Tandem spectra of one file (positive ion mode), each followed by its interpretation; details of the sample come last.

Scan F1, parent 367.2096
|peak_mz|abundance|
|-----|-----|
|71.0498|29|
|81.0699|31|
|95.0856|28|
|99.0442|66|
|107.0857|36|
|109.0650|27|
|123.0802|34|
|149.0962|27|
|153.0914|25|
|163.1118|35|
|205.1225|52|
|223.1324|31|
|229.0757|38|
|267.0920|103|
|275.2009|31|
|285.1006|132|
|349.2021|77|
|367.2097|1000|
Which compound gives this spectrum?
Tentative composition C18H32NaO6+. This spectrum alone may not be enough to confirm it. Eluted at 4.0 min.
Fragment ions: 71.0498 = C4H7O+ | 81.0699 = C6H9+ | 95.0856 = C7H11+ | 99.0442 = C5H7O2+ | 107.0857 = C8H11+ | 109.0650 = C7H9O+ | 123.0802 = C8H11O+ | 149.0962 = C10H13O+ | 153.0914 = C9H13O2+ | 163.1118 = C11H15O+ | 223.1324 = C13H19O3+ | 275.2009 = C18H27O2+ (loss of H5NaO4) | 367.2097 = C18H32NaO6+ (precursor)

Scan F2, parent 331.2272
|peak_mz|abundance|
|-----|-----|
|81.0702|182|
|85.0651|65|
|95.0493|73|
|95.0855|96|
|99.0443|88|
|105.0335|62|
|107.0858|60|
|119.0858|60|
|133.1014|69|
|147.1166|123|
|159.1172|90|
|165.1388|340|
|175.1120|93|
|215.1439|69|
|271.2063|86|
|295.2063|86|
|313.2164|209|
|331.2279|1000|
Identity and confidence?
Ion formula C21H31O3+; adduct and structure open. Likely class: Steroids and steroid derivatives. Eluted at 4.0 min.
Fragment ions: 81.0702 = C6H9+ | 85.0651 = C5H9O+ | 95.0493 = C6H7O+ | 95.0855 = C7H11+ | 99.0443 = C5H7O2+ | 105.0335 = C7H5O+ | 107.0858 = C8H11+ | 119.0858 = C9H11+ | 133.1014 = C10H13+ | 147.1166 = C11H15+ | 159.1172 = C12H15+ | 175.1120 = C12H15O+ | 215.1439 = C15H19O+ | 271.2063 = C19H27O+ (loss of C2H4O2) | 295.2063 = C21H27O+ (loss of 2 H2O) | 313.2164 = C21H29O2+ (loss of H2O) | 331.2279 = C21H31O3+ (precursor)
Possible structures for C21H30O3 [M+H]+ (probability): 3alpha-hydroxy-7-ene-6,20-dione, CC(=O)C1CCC2C3=CC(=O)C4CC(O)CCC4(C)C3CCC12C, p=0.09 | 7-Ketopregnenolone, CC(=O)C1CCC2C3C(=O)C=C4CC(O)CCC4(C)C3CCC12C, p=0.03 | other, p=0.88

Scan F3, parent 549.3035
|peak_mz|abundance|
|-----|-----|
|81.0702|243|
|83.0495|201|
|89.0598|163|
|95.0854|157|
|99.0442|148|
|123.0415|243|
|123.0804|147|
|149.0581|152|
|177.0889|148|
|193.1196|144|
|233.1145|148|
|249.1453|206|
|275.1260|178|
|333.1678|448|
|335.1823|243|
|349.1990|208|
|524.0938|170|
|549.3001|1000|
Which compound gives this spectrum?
Tentative composition C28H46NaO9+. Eluted at 4.0 min.
Fragment ions: 81.0702 = C6H9+ | 83.0495 = C5H7O+ | 89.0598 = C4H9O2+ | 95.0854 = C7H11+ | 99.0442 = C5H7O2+ | 123.0415 = C5H8NaO2+ | 123.0804 = C8H11O+ | 149.0581 = C7H10NaO2+ | 177.0889 = C9H14NaO2+ | 193.1196 = C10H18NaO2+ | 233.1145 = C12H18NaO3+ | 275.1260 = C14H20NaO4+ | 333.1678 = C17H26NaO5+ | 335.1823 = C17H28NaO5+ | 349.1990 = C18H30NaO5+ | 549.3001 = C28H46NaO9+ (precursor)
Possible structures for C28H46O9 [M+Na]+ (probability): Butyrolactol A, CC(CC=CC=CCCC=CC=CCCC(C)(C)C)C(O)C(O)C(O)C(O)C(O)C1OC(=O)C(O)C1O, p=0.19 | Hythiemoside B, CC(=O)OC(CO)C1(C)C=C2CCC3C(C)(C)C(OC4OC(CO)C(O)C(O)C4O)CCC3(C)C2CC1, p=0.04 | other, p=0.77

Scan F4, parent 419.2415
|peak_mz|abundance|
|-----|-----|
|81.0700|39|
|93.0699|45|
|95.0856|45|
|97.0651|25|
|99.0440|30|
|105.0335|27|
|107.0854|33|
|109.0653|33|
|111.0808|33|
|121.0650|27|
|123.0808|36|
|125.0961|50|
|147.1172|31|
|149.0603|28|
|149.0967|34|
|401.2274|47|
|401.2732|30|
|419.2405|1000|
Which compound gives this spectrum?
Tentative composition C22H36NaO6+. This scan alone may not settle the call. Eluted at 4.0 min.
Fragment ions: 81.0700 = C6H9+ | 93.0699 = C7H9+ | 95.0856 = C7H11+ | 97.0651 = C6H9O+ | 99.0440 = C5H7O2+ | 105.0335 = C7H5O+ | 107.0854 = C8H11+ | 109.0653 = C7H9O+ | 111.0808 = C7H11O+ | 121.0650 = C8H9O+ | 123.0808 = C8H11O+ | 125.0961 = C8H13O+ | 147.1172 = C11H15+ | 149.0603 = C9H9O2+ | 149.0967 = C10H13O+ | 419.2405 = C22H36NaO6+ (precursor)

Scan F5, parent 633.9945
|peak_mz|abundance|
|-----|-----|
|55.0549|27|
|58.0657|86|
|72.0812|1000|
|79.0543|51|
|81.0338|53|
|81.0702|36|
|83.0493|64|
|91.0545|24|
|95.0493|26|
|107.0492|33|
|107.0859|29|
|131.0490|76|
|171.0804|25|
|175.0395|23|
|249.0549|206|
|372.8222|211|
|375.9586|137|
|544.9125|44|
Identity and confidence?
Small ions: 83.0493 C5H7O+, 81.0338 C5H5O+, 79.0543 C6H7+, 72.0812 C4H10N+, 58.0657 C3H8N+. Eluted at 4.1 min.

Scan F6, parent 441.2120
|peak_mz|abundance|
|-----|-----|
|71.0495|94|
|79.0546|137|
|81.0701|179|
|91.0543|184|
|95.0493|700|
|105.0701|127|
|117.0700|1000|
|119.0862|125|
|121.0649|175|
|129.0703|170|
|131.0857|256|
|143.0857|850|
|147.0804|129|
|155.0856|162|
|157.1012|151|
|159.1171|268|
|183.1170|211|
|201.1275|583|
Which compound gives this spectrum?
Likely formula C22H32O9 ([M+H]+, ion C22H33O9+). Eluted at 4.1 min.
Fragment ions: 71.0495 = C4H7O+ | 79.0546 = C6H7+ | 81.0701 = C6H9+ | 91.0543 = C7H7+ | 95.0493 = C6H7O+ | 105.0701 = C8H9+ | 117.0700 = C9H9+ | 119.0862 = C9H11+ | 121.0649 = C8H9O+ | 129.0703 = C10H9+ | 131.0857 = C10H11+ | 143.0857 = C11H11+ | 147.0804 = C10H11O+ | 155.0856 = C12H11+ | 157.1012 = C12H13+ | 159.1171 = C12H15+ | 183.1170 = C14H15+ | 201.1275 = C14H17O+

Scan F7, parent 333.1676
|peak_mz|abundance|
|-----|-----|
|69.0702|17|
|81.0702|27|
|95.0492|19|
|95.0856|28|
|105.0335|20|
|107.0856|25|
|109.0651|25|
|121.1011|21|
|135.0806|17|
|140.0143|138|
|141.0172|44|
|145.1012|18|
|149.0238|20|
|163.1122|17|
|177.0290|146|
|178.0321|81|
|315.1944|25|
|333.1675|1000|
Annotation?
Tentative composition C17H26NaO5+. This scan alone may not settle the call. Eluted at 4.1 min.

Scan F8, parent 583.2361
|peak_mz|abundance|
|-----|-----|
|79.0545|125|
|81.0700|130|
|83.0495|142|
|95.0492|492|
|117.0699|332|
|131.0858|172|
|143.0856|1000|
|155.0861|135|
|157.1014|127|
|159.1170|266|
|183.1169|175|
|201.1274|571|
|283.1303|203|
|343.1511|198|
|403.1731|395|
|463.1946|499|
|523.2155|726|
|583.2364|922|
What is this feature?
Tentative composition C26H40NaO13+. Eluted at 4.1 min.
Fragment ions: 79.0545 = C6H7+ | 81.0700 = C6H9+ | 83.0495 = C5H7O+ | 95.0492 = C6H7O+ | 117.0699 = C9H9+ | 131.0858 = C10H11+ | 143.0856 = C11H11+ | 155.0861 = C12H11+ | 157.1014 = C12H13+ | 159.1170 = C12H15+ | 183.1169 = C14H15+ | 201.1274 = C14H17O+ | 283.1303 = C16H20NaO3+ | 343.1511 = C18H24NaO5+ | 403.1731 = C20H28NaO7+ | 463.1946 = C22H32NaO9+ | 523.2155 = C24H36NaO11+ (loss of C2H4O2) | 583.2364 = C26H40NaO13+ (precursor)

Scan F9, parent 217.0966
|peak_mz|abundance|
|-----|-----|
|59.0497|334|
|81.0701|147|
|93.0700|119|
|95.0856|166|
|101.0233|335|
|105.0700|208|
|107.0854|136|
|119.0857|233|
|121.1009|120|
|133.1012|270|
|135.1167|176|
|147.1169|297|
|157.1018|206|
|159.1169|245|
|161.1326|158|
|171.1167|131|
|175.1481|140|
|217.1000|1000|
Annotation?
Small ions: 133.1012 C10H13+, 121.1009 C9H13+, 119.0857 C9H11+, 107.0854 C8H11+, 105.0700 C8H9+, 95.0856 C7H11+, 93.0700 C7H9+, 81.0701 C6H9+, 59.0497 C3H7O+. Eluted at 4.1 min.

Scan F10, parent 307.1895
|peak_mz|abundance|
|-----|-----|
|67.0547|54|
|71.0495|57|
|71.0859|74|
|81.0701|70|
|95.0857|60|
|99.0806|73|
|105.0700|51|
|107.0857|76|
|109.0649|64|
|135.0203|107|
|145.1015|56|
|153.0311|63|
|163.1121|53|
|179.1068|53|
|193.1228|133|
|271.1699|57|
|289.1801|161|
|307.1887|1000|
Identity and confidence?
Mass differences fit H2O to 289.1801. Small ions: 163.1121 C11H15O+, 145.1015 C11H13+, 109.0649 C7H9O+, 107.0857 C8H11+, 105.0700 C8H9+, 99.0806 C6H11O+, 95.0857 C7H11+, 81.0701 C6H9+, 71.0859 C5H11+, 71.0495 C4H7O+, 67.0547 C5H7+. Eluted at 4.1 min.

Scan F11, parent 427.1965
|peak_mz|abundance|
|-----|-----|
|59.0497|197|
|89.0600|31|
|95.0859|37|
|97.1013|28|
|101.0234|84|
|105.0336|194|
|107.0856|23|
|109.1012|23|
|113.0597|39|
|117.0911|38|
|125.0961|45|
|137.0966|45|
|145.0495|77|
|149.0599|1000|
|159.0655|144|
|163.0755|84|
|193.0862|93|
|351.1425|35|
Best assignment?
Tentative composition C21H31O9+. This ion alone may not settle the call. Eluted at 4.1 min.
Fragment ions: 59.0497 = C3H7O+ | 101.0234 = C4H5O3+ | 105.0336 = C7H5O+ | 125.0961 = C8H13O+ | 137.0966 = C9H13O+ | 145.0495 = C6H9O4+ | 149.0599 = C9H9O2+ | 159.0655 = C7H11O4+ | 163.0755 = C10H11O2+ | 193.0862 = C11H13O3+

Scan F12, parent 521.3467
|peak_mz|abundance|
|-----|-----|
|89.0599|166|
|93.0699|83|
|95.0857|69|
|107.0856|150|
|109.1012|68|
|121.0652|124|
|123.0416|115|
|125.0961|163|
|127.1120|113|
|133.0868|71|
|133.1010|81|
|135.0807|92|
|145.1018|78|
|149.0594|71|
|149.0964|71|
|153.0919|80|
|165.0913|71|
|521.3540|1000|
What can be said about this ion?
Small ions: 165.0913 C10H13O2+, 149.0964 C10H13O+, 145.1018 C11H13+, 135.0807 C9H11O+, 133.1010 C10H13+, 127.1120 C8H15O+, 125.0961 C8H13O+, 121.0652 C8H9O+, 109.1012 C8H13+, 107.0856 C8H11+, 95.0857 C7H11+, 93.0699 C7H9+, 89.0599 C4H9O2+. Possible markers: 89.0599 (polyethylene glycol unit). Eluted at 4.1 min.

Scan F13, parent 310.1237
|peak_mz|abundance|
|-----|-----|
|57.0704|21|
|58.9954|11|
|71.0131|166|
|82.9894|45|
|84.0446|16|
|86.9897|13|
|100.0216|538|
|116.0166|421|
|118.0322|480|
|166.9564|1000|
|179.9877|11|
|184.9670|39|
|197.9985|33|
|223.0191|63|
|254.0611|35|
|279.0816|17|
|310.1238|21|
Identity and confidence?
Tentative composition C12H25NO4PS+. Eluted at 4.1 min.
Fragment ions: 82.9894 = H4O3P+ | 100.0216 = C4H6NS+ | 116.0166 = C4H6NOS+ | 118.0322 = C4H8NOS+ | 166.9564 = C3H4O4PS+ | 223.0191 = C7H12O4PS+ (loss of C5H13N) | 310.1238 = C12H25NO4PS+ (precursor)
Possible structures for C12H24NO4PS [M+H]+ (probability): CCCCOP(=O)(OCCCC)SC=CC(=O)NC (in silico), p=0.13 | other, p=0.87

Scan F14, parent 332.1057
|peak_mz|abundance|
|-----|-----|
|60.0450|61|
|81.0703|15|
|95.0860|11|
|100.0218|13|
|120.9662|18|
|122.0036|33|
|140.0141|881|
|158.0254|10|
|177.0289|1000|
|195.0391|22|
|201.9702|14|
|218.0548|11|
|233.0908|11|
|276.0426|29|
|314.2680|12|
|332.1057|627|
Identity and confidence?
Tentative composition C12H24NNaO4PS+. Eluted at 4.1 min.
Fragment ions: 60.0450 = C2H6NO+ | 177.0289 = C4H11NaO4P+ | 332.1057 = C12H24NNaO4PS+ (precursor)

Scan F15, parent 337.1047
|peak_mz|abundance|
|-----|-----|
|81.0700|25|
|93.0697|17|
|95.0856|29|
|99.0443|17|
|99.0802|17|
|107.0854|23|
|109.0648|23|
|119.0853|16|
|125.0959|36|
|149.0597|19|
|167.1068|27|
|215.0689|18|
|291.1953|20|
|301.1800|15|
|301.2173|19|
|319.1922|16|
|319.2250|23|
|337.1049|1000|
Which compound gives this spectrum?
Tentative composition C18H18NaO5+. This ion alone may not settle the call. Eluted at 4.1 min.
Fragment ions: 81.0700 = C6H9+ | 93.0697 = C7H9+ | 95.0856 = C7H11+ | 99.0443 = C5H7O2+ | 99.0802 = C6H11O+ | 107.0854 = C8H11+ | 109.0648 = C7H9O+ | 119.0853 = C9H11+ | 125.0959 = C8H13O+ | 149.0597 = C9H9O2+ | 167.1068 = C10H15O2+ | 215.0689 = C11H12NaO3+ | 337.1049 = C18H18NaO5+ (precursor)

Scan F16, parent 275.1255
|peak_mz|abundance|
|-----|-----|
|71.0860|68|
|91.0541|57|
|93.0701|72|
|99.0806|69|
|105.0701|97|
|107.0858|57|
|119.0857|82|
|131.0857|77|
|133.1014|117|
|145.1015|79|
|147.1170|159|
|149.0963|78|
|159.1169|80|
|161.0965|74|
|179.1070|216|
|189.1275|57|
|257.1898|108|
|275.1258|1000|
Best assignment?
Tentative composition C14H20NaO4+. Eluted at 4.1 min.
Fragment ions: 71.0860 = C5H11+ | 91.0541 = C7H7+ | 93.0701 = C7H9+ | 99.0806 = C6H11O+ | 105.0701 = C8H9+ | 107.0858 = C8H11+ | 119.0857 = C9H11+ | 131.0857 = C10H11+ | 133.1014 = C10H13+ | 145.1015 = C11H13+ | 147.1170 = C11H15+ | 149.0963 = C10H13O+ | 159.1169 = C12H15+ | 161.0965 = C11H13O+ | 179.1070 = C11H15O2+ (loss of C3H5NaO2) | 189.1275 = C13H17O+ (loss of CH3NaO3) | 275.1258 = C14H20NaO4+ (precursor)

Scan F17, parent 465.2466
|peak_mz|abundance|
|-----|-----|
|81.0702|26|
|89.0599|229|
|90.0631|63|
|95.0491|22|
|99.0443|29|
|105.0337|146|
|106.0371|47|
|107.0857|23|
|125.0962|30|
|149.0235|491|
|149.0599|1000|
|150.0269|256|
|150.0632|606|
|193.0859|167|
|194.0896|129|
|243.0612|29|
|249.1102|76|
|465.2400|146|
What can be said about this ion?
Likely formula C23H38O8 ([M+Na]+, ion C23H38NaO8+). This scan alone may not settle the call. Eluted at 4.2 min.
Fragment ions: 89.0599 = C4H9O2+ | 105.0337 = C7H5O+ | 149.0235 = C8H5O3+ | 149.0599 = C9H9O2+ | 193.0859 = C11H13O3+ | 249.1102 = C12H18NaO4+

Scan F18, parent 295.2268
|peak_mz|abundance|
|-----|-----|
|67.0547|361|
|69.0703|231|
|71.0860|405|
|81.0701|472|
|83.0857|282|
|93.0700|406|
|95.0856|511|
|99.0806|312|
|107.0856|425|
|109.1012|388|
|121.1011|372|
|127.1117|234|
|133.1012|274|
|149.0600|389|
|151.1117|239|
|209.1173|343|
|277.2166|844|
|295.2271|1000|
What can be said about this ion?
Likely formula C18H30O3 ([M+H]+, ion C18H31O3+). Likely class: Fatty Acyls. Eluted at 4.2 min.
Fragment ions: 67.0547 = C5H7+ | 69.0703 = C5H9+ | 71.0860 = C5H11+ | 81.0701 = C6H9+ | 83.0857 = C6H11+ | 93.0700 = C7H9+ | 95.0856 = C7H11+ | 99.0806 = C6H11O+ | 107.0856 = C8H11+ | 109.1012 = C8H13+ | 121.1011 = C9H13+ | 127.1117 = C8H15O+ | 133.1012 = C10H13+ | 149.0600 = C9H9O2+ | 151.1117 = C10H15O+ | 209.1173 = C12H17O3+ (loss of C6H14) | 277.2166 = C18H29O2+ (loss of H2O) | 295.2271 = C18H31O3+ (precursor)

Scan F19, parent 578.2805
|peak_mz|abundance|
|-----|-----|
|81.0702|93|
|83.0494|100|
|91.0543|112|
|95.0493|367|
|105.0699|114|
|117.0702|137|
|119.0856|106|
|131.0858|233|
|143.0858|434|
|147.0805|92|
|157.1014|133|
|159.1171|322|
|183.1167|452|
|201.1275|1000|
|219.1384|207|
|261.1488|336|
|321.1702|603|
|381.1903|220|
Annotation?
Tentative composition C26H44NO13+. Eluted at 4.2 min.
Fragment ions: 81.0702 = C6H9+ | 83.0494 = C5H7O+ | 91.0543 = C7H7+ | 95.0493 = C6H7O+ | 105.0699 = C8H9+ | 117.0702 = C9H9+ | 119.0856 = C9H11+ | 131.0858 = C10H11+ | 143.0858 = C11H11+ | 147.0805 = C10H11O+ | 157.1014 = C12H13+ | 159.1171 = C12H15+ | 183.1167 = C14H15+ | 201.1275 = C14H17O+ | 219.1384 = C14H19O2+ | 261.1488 = C16H21O3+ | 321.1702 = C18H25O5+ | 381.1903 = C20H29O7+

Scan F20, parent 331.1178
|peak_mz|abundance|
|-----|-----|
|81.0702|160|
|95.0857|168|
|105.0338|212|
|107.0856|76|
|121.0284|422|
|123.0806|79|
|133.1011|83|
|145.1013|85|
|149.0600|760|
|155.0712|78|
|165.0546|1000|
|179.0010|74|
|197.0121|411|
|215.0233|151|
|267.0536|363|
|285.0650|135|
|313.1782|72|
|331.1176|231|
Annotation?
Tentative composition C18H19O6+. Eluted at 4.2 min.
Fragment ions: 81.0702 = C6H9+ | 95.0857 = C7H11+ | 105.0338 = C7H5O+ | 107.0856 = C8H11+ | 121.0284 = C7H5O2+ | 123.0806 = C8H11O+ | 133.1011 = C10H13+ | 145.1013 = C11H13+ | 149.0600 = C9H9O2+ | 155.0712 = C8H11O3+ | 165.0546 = C9H9O3+ | 331.1176 = C18H19O6+ (precursor)
Possible structures for C18H18O6 [M+H]+ (probability): O=C(OCCOCCOC(=O)c1ccc(O)cc1)c1ccccc1 (in silico), p=0.09 | O=C(OCCOCCOC(=O)c1ccccc1O)c1ccccc1 (in silico), p=0.08 | other, p=0.83

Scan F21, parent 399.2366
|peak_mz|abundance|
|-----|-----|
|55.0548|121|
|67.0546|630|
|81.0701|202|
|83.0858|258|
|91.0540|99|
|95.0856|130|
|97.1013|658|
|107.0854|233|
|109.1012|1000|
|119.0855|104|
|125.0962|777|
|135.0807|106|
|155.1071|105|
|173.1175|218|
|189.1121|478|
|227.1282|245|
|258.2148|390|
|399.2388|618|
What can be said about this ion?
Likely formula C21H34O7 ([M+H]+, ion C21H35O7+). This scan alone may not settle the call. Eluted at 4.2 min.
Fragment ions: 55.0548 = C4H7+ | 67.0546 = C5H7+ | 81.0701 = C6H9+ | 83.0858 = C6H11+ | 91.0540 = C7H7+ | 95.0856 = C7H11+ | 97.1013 = C7H13+ | 107.0854 = C8H11+ | 109.1012 = C8H13+ | 119.0855 = C9H11+ | 125.0962 = C8H13O+ | 135.0807 = C9H11O+ | 155.1071 = C9H15O2+ | 173.1175 = C9H17O3+ | 189.1121 = C9H17O4+ | 227.1282 = C12H19O4+ | 399.2388 = C21H35O7+ (precursor)

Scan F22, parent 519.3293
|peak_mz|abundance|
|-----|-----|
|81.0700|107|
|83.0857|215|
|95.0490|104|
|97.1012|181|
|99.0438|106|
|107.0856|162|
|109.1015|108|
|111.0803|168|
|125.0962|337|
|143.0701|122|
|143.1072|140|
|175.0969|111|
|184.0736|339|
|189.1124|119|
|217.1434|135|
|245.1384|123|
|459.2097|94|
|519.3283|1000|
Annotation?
Ranked ion formulas (unconfirmed): C28H48NaO7+ (92% of fragment height). The first would be C28H48O7 as [M+Na]+. If C28H48NaO7+: fragment formulas: 245.1384 C12H21O5+, 217.1434 C11H21O4+, 189.1124 C9H17O4+, 175.0969 C8H15O4+, 143.1072 C8H15O2+, 143.0701 C7H11O3+, 125.0962 C8H13O+, 111.0803 C7H11O+, 109.1015 C8H13+, 107.0856 C8H11+, 99.0438 C5H7O2+, 97.1012 C7H13+, 95.0490 C6H7O+, 83.0857 C6H11+, 81.0700 C6H9+. Eluted at 4.2 min.

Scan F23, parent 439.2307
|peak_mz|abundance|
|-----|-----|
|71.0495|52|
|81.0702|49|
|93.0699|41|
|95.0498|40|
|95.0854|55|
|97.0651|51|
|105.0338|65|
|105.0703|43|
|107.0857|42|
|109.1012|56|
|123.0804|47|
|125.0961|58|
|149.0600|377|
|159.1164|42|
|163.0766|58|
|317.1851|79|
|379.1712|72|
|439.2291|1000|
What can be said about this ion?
Small ions: 159.1164 C12H15+, 125.0961 C8H13O+, 123.0804 C8H11O+, 109.1012 C8H13+, 107.0857 C8H11+, 105.0703 C8H9+, 97.0651 C6H9O+, 95.0854 C7H11+, 95.0498 C6H7O+, 93.0699 C7H9+, 81.0702 C6H9+, 71.0495 C4H7O+. Eluted at 4.2 min.

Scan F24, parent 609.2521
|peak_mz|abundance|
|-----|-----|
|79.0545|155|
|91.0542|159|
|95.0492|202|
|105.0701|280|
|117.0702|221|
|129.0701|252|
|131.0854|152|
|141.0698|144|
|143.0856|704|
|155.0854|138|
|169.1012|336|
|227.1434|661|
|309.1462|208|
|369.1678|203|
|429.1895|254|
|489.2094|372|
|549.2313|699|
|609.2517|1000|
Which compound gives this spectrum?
Likely formula C28H42O13 ([M+Na]+, ion C28H42NaO13+). Eluted at 4.3 min.
Fragment ions: 79.0545 = C6H7+ | 91.0542 = C7H7+ | 95.0492 = C6H7O+ | 105.0701 = C8H9+ | 117.0702 = C9H9+ | 129.0701 = C10H9+ | 131.0854 = C10H11+ | 141.0698 = C11H9+ | 143.0856 = C11H11+ | 155.0854 = C12H11+ | 169.1012 = C13H13+ | 227.1434 = C16H19O+ | 309.1462 = C18H22NaO3+ | 369.1678 = C20H26NaO5+ | 429.1895 = C22H30NaO7+ | 489.2094 = C24H34NaO9+ | 549.2313 = C26H38NaO11+ (loss of C2H4O2) | 609.2517 = C28H42NaO13+ (precursor)

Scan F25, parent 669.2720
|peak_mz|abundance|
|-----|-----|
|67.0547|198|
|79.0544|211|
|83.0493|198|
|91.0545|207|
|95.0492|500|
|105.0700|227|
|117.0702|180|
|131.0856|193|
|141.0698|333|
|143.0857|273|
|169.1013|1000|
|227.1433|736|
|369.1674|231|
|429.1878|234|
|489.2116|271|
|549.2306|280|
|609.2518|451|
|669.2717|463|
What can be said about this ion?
Mass differences fit C2H4O2 to 609.2518. Small ions: 169.1013 C13H13+, 143.0857 C11H11+, 141.0698 C11H9+, 131.0856 C10H11+, 117.0702 C9H9+, 105.0700 C8H9+, 95.0492 C6H7O+, 91.0545 C7H7+, 83.0493 C5H7O+, 79.0544 C6H7+, 67.0547 C5H7+. Possible markers: 91.0545 (benzyl or tropylium). Eluted at 4.3 min.

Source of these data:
Organism: Homo sapiens
Acquired on: Q Exactive
Method: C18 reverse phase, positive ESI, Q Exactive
Extract: methanol-water (4:1)
Clinical group: Staphylococcus aureus device infection
Material: saliva swab
Treatment: bacteriophage therapy with antibiotics
Time: day 4
Study: Bacteriophage
